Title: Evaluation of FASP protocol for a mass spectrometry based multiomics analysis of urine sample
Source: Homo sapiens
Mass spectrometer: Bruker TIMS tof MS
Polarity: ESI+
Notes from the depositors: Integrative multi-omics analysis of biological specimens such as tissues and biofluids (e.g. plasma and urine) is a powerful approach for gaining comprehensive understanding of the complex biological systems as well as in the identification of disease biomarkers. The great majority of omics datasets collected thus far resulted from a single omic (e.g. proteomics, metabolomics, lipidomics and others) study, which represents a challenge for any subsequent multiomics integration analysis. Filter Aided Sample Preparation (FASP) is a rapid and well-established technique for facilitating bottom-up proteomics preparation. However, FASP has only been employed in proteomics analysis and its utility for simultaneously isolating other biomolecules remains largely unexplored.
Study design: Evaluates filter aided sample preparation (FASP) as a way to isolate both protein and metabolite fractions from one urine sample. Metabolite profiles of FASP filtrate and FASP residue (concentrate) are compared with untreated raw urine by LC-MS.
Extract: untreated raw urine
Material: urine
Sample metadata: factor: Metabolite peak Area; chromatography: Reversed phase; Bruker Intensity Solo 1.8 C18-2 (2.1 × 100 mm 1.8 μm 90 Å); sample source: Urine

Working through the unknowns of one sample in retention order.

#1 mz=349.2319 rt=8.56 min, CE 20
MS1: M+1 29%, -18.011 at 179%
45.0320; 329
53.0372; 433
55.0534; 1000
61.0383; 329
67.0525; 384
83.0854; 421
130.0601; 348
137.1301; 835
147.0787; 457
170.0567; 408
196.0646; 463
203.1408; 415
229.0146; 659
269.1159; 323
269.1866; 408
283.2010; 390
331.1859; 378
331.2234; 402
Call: Composition C21H33O4+; not identified further. This scan alone may not settle the call.
Possible structures for C21H32O4 [M+H]+ (probability): Alfadolone, CC12CC(=O)C3C(CCC4CC(O)CCC43C)C1CCC2C(=O)CO: 0.26; CC(=O)C1(O)CCC2C3CCC4CC(O)CCC4(C)C3C(=O)CC21C: 0.21; other: 0.53

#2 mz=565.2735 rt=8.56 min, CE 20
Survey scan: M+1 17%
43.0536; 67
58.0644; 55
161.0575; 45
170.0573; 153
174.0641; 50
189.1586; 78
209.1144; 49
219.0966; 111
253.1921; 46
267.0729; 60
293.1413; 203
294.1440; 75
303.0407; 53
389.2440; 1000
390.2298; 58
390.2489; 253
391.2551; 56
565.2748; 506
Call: Mass differences fit C6H8O6 to 389.2440. Small ions: 58.0644 C3H8N+, 43.0536 C3H7+.

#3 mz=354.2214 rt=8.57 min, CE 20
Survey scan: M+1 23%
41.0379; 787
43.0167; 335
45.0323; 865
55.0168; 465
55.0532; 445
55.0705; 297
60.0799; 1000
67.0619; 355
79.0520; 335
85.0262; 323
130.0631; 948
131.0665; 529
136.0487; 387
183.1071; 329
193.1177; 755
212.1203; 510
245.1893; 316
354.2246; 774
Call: Tentative composition C19H32NO5+. This scan alone may not settle the call.
